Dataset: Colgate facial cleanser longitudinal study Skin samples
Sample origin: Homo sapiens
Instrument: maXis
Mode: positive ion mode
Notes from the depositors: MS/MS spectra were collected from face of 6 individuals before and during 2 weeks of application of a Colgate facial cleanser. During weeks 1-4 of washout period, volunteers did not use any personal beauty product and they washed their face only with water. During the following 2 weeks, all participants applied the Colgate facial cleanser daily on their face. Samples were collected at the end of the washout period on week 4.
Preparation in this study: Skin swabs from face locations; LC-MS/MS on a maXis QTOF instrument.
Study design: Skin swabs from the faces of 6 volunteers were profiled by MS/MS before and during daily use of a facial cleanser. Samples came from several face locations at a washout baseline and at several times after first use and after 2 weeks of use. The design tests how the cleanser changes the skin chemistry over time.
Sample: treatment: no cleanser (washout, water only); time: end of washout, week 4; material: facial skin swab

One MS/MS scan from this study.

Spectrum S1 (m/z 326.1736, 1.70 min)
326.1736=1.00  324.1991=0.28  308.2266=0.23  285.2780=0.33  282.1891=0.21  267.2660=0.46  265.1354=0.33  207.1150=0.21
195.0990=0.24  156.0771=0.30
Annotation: Best ion formula, uncertain: C20H24NO3+. This scan alone may not settle the call. Much of the strong signal is not assigned to this ion.
